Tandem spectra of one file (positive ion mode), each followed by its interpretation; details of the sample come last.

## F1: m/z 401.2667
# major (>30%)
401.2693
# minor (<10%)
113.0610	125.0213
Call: Tentative composition C23H38NaO4+. A better scan would help confirm this. It comes off at 464 s.
Peaks: 113.0610 = C6H9O2+; 125.0213 = C4H6NaO3+; 401.2693 = precursor

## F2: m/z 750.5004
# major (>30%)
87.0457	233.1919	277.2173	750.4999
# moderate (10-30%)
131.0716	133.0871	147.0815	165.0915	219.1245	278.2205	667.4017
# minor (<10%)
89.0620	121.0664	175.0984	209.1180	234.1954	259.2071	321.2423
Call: [M+NH4]+ of C38H68O13; a weak lead is CCCCCCCCc1ccc(OCCOCCOCCOCCOCCOCCOCCOCCOCCOCCOCCOC(C)=O)cc1 or something close to it. It comes off at 427 s.
Peaks: 87.0457 = C4H7O2+; 121.0664 = C8H9O+; 131.0716 = C6H11O3+; 133.0871 = C6H13O3+; 147.0815 = C10H11O+; 165.0915 = C10H13O2+; 175.0984 = C8H15O4+; 209.1180 = C12H17O3+; 219.1245 = C10H19O5+; 233.1919 = C16H25O+; 259.2071 = C18H27O+; 277.2173 = C18H29O2+; 750.4999 = precursor
Possible structures for C38H68O13 [M+NH4]+ (probability): 0.30 CCCCCCCCc1ccc(OCCOCCOCCOCCOCCOCCOCCOCCOCCOCCOCCOC(C)=O)cc1; 0.11 CC(=O)OCCOCCOCCOCCOCCOCCOCCOCCOCCOCCOCCOc1ccc(C(C)(C)CC(C)(C)C)cc1 (in silico); 0.59 none of these

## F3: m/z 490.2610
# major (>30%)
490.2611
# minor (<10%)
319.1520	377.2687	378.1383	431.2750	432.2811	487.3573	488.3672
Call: Tentative composition C25H41NNaO5S+. This ion alone may not settle the call. It comes off at 448 s.

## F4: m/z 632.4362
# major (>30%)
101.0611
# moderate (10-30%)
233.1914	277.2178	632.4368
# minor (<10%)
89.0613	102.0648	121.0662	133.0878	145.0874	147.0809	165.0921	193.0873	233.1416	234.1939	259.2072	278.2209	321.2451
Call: [M+NH4]+ of C33H58O10; a weak lead is CCCCCCCCc1ccc(OCCOCCOCCOCCOCCOCCOCCOCCC(=O)OCC)cc1 or something close to it. It comes off at 445 s.
Peaks: 101.0611 = C5H9O2+; 121.0662 = C8H9O+; 147.0809 = C10H11O+; 165.0921 = C10H13O2+; 193.0873 = C11H13O3+; 233.1416 = C11H21O5+; 233.1914 = C16H25O+; 277.2178 = C18H29O2+; 632.4368 = precursor
Possible structures for C33H58O10 [M+NH4]+ (probability): 0.08 CCC(=O)OCCOCCOCCOCCOCCOCCOCCOCCOc1ccc(C(C)(C)CC(C)(C)C)cc1 (in silico); 0.03 CCCCCCCCc1ccc(OCCOCCOCCOCCOCCOCCOCCOCCC(=O)OCC)cc1; 0.89 none of these

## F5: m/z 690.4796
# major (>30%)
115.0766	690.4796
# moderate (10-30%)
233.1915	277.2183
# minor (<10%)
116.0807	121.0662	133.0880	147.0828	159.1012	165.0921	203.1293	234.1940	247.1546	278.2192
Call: [M+NH4]+ of C36H64O11; best candidate, uncertain: CCCCCCCCc1ccc(OCCOCCOCCOCCOCCOCCOCCOCCOCCOC(=O)CCC)cc1. It comes off at 457 s.
Peaks: 115.0766 = C6H11O2+; 121.0662 = C8H9O+; 165.0921 = C10H13O2+; 233.1915 = C16H25O+; 247.1546 = C12H23O5+; 277.2183 = C18H29O2+; 690.4796 = precursor
Possible structures (probability): 0.62 CCCCCCCCc1ccc(OCCOCCOCCOCCOCCOCCOCCOCCOCCOC(=O)CCC)cc1 as [M+NH4]+; 0.06 C=COCCOCCOCCOCCOCCOCCOCCOCCOCCOCCOc1ccc(CCCCCCCC)cc1 as [M+NH4]+; 0.05 CCCCCCCCc1ccc(OCCOCCOCCOCCOCCOCCOCCOCCOCCOCCOCCN)cc1 as [M+H]+; 0.27 none of these

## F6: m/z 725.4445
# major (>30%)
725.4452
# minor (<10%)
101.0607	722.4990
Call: Likely formula C37H66O12 ([M+Na]+, ion C37H66NaO12+). This ion alone may not settle the call. It comes off at 441 s.
Peaks: 101.0607 = C5H9O2+; 725.4452 = precursor

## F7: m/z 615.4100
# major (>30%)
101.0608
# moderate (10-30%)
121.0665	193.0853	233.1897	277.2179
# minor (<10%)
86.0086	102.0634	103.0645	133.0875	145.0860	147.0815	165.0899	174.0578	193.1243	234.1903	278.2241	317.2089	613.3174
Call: Likely formula C33H58O10 ([M+H]+, ion C33H59O10+). It comes off at 446 s.
Peaks: 101.0608 = C5H9O2+; 121.0665 = C8H9O+; 133.0875 = C6H13O3+; 145.0860 = C7H13O3+; 147.0815 = C10H11O+; 193.1243 = C12H17O2+; 277.2179 = C18H29O2+

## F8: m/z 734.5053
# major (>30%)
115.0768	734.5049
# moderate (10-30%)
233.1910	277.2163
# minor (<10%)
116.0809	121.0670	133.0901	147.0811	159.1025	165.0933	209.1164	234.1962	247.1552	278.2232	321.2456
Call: [M+NH4]+ of C38H68O12; best candidate, uncertain: CCCCCCCCc1ccc(OCCOCCOCCOCCOCCOCCOCCOCCOCCOCCOC(=O)CCC)cc1. Class: Phenol ethers. It comes off at 456 s.
Peaks: 115.0768 = C6H11O2+; 121.0670 = C8H9O+; 147.0811 = C10H11O+; 159.1025 = C8H15O3+; 233.1910 = C16H25O+; 247.1552 = C12H23O5+; 277.2163 = C18H29O2+; 734.5049 = precursor
Possible structures (probability): 0.61 CCCCCCCCc1ccc(OCCOCCOCCOCCOCCOCCOCCOCCOCCOCCOC(=O)CCC)cc1 as [M+NH4]+; 0.05 C=COCCOCCOCCOCCOCCOCCOCCOCCOCCOCCOCCOc1ccc(CCCCCCCC)cc1 as [M+NH4]+; 0.04 CCCCCCCCc1ccc(OCCOCCOCCOCCOCCOCCOCCOCCOCCOCCOCCOCCN)cc1 as [M+H]+; 0.03 CCCC(=O)OCCOCCOCCOCCOCCOCCOCCOCCOCCOCCOc1ccc(C(C)(C)CC(C)(C)C)cc1 as [M+NH4]+ (in silico); 0.27 none of these

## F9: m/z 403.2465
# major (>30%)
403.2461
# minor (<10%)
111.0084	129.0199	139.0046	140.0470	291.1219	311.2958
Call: Tentative composition C22H36NaO5+. It comes off at 441 s.
Peaks: 111.0084 = C5H3O3+; 129.0199 = C5H5O4+; 140.0470 = C7H8O3+•; 291.1219 = C14H20NaO5+; 403.2461 = precursor
Possible structures for C22H36O5 [M+Na]+ (probability): 0.21 dioctyl furan-2,5-dicarboxylate, CCCCCCCCOC(=O)c1ccc(C(=O)OCCCCCCCC)o1; 0.10 bis(2-ethylhexyl) furan-2,5-dicarboxylate, CCCCC(CC)COC(=O)c1ccc(C(=O)OCC(CC)CCCC)o1; 0.06 bis(2-ethylhexyl) furan-2,4-dicarboxylate, CCCCC(CC)COC(=O)c1coc(C(=O)OCC(CC)CCCC)c1; 0.05 bis(2-ethylhexyl) furan-3,4-dicarboxylate, CCCCC(CC)COC(=O)c1cocc1C(=O)OCC(CC)CCCC; 0.04 dioctyl furan-3,4-dicarboxylate, CCCCCCCCOC(=O)c1cocc1C(=O)OCCCCCCCC; 0.54 none of these

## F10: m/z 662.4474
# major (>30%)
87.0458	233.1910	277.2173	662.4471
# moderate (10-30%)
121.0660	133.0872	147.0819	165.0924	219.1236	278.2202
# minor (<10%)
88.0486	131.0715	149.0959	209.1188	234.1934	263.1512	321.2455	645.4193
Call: [M+NH4]+ of C34H60O11; a weak lead is CCCCCCCCc1ccc(OCCOCCOCCOCCOCCOCCOCCOCCOCCOC(C)=O)cc1 or something close to it. It comes off at 430 s.
Peaks: 87.0458 = C4H7O2+; 121.0660 = C8H9O+; 131.0715 = C6H11O3+; 133.0872 = C6H13O3+; 147.0819 = C10H11O+; 165.0924 = C10H13O2+; 209.1188 = C12H17O3+; 219.1236 = C10H19O5+; 233.1910 = C16H25O+; 263.1512 = C12H23O6+; 277.2173 = C18H29O2+; 321.2455 = C20H33O3+; 662.4471 = precursor
Possible structures for C34H60O11 [M+NH4]+ (probability): 0.22 CCCCCCCCc1ccc(OCCOCCOCCOCCOCCOCCOCCOCCOCCOC(C)=O)cc1; 0.06 CC(=O)OCCOCCOCCOCCOCCOCCOCCOCCOCCOc1ccc(C(C)(C)CC(C)(C)C)cc1 (in silico); 0.72 none of these

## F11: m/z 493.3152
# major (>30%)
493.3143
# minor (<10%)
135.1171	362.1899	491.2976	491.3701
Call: Ion formula C26H46NaO7+; adduct and structure open. This ion alone may not settle the call. It comes off at 504 s.

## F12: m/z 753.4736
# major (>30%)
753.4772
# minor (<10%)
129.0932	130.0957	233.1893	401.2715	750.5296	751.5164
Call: Tentative composition C39H70NaO12+. This ion alone may not settle the call. It comes off at 471 s.
Peaks: 129.0932 = C7H13O2+; 233.1893 = C14H26NaO+; 753.4772 = precursor

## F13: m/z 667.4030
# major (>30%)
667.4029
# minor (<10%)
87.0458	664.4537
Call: [M+Na]+ of C34H60O11; a weak lead is CCCCCCCCc1ccc(OCCOCCOCCOCCOCCOCCOCCOCCOCCOC(C)=O)cc1 or something close to it. This ion alone may not settle the call. It comes off at 429 s.
Peaks: 87.0458 = C4H7O2+; 667.4029 = precursor

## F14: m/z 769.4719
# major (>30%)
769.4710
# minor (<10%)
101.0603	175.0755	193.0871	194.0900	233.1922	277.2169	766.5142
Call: Likely formula C39H70O13 ([M+Na]+, ion C39H70NaO13+). This ion alone may not settle the call. It comes off at 441 s.
Peaks: 101.0603 = C5H9O2+; 193.0871 = C11H13O3+; 233.1922 = C16H25O+; 769.4710 = precursor

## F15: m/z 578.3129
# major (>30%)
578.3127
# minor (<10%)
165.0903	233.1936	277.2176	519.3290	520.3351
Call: Tentative composition C29H49NNaO7S+. This ion alone may not settle the call. It comes off at 443 s.

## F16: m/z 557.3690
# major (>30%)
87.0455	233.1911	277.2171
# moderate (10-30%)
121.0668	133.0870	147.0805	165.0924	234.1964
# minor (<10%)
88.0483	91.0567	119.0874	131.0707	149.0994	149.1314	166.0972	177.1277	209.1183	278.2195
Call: [M+H]+ of C30H52O9; best candidate, uncertain: CCCCCCCCc1ccc(OCCOCCOCCOCCOCCOCCOCCOC(C)=O)cc1. Class: Phenol ethers. It comes off at 432 s.
Peaks: 87.0455 = C4H7O2+; 121.0668 = C8H9O+; 133.0870 = C6H13O3+; 147.0805 = C10H11O+; 165.0924 = C10H13O2+; 177.1277 = C12H17O+; 233.1911 = C16H25O+; 277.2171 = C18H29O2+
Possible structures for C30H52O9 [M+H]+ (probability): 0.61 CCCCCCCCc1ccc(OCCOCCOCCOCCOCCOCCOCCOC(C)=O)cc1; 0.39 none of these

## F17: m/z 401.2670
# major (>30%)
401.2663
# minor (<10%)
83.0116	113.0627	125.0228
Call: Tentative composition C23H38NaO4+. It comes off at 465 s.
Peaks: 83.0116 = C2H4NaO2+; 125.0228 = C4H6NaO3+; 401.2663 = precursor

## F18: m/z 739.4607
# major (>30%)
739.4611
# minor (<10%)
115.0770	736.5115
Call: [M+Na]+ of C38H68O12; best candidate, uncertain: CCCCCCCCc1ccc(OCCOCCOCCOCCOCCOCCOCCOCCOCCOCCOC(=O)CCC)cc1. This ion alone may not settle the call. It comes off at 455 s.
Peaks: 115.0770 = C6H11O2+; 739.4611 = precursor

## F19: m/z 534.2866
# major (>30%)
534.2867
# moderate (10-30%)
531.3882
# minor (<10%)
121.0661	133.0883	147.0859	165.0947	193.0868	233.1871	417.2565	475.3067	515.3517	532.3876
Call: Tentative composition C27H45NNaO6S+. A better scan would help confirm this. It comes off at 448 s.
Peaks: 121.0661 = C8H9O+; 147.0859 = C7H15OS+; 165.0947 = C7H17O2S+; 193.0868 = C11H13O3+; 475.3067 = C26H44NaO6+ (loss of CHNS); 534.2867 = precursor

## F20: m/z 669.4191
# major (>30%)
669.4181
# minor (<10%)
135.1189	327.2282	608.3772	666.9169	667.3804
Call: Tentative composition C34H62NaO11+. This ion alone may not settle the call. It comes off at 503 s.

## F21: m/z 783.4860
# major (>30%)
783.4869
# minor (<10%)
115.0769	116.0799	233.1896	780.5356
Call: Likely formula C40H72O13 ([M+Na]+, ion C40H72NaO13+). This ion alone may not settle the call. It comes off at 454 s.
Peaks: 115.0769 = C6H11O2+; 233.1896 = C14H26NaO+; 783.4869 = precursor

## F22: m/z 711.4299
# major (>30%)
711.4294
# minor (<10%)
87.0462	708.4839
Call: Ion formula C36H64NaO12+; adduct and structure open. This ion alone may not settle the call. It comes off at 428 s.

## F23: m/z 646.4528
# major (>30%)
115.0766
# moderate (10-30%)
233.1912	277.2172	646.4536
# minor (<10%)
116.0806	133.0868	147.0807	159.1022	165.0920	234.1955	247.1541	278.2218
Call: [M+NH4]+ of C34H60O10; best candidate, uncertain: CCCCCCCCc1ccc(OCCOCCOCCOCCOCCOCCOCCOCCOC(=O)CCC)cc1. Class: Benzene and substituted derivatives. It comes off at 461 s.
Peaks: 115.0766 = C6H11O2+; 165.0920 = C10H13O2+; 233.1912 = C16H25O+; 277.2172 = C18H29O2+; 646.4536 = precursor
Possible structures (probability): 0.69 CCCCCCCCc1ccc(OCCOCCOCCOCCOCCOCCOCCOCCOC(=O)CCC)cc1 as [M+NH4]+; 0.05 CCCCCCCCc1ccc(OCCOCCOCCOCCOCCOCCOCCOCCOCCOCCN)cc1 as [M+H]+; 0.05 C=COCCOCCOCCOCCOCCOCCOCCOCCOCCOc1ccc(CCCCCCCC)cc1 as [M+NH4]+; 0.21 none of these

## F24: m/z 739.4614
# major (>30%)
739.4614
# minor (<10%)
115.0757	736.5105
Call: [M+Na]+ of C38H68O12; best candidate, uncertain: CCCCCCCCc1ccc(OCCOCCOCCOCCOCCOCCOCCOCCOCCOCCOC(=O)CCC)cc1. This ion alone may not settle the call. It comes off at 457 s.
Peaks: 115.0757 = C6H11O2+; 739.4614 = precursor

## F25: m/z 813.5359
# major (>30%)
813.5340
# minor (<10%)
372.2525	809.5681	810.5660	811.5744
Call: Ion formula C42H78NaO13+; adduct and structure open. This ion alone may not settle the call. It comes off at 461 s.

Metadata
Source: Homo sapiens
Instrument: maXis
Preparation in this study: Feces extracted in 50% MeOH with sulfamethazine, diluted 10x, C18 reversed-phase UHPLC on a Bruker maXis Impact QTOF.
Method: C18 RP-UHPLC, Bruker maXis Impact
Extract: 50% methanol
Treatment: with buffer
Material: feces
Clinical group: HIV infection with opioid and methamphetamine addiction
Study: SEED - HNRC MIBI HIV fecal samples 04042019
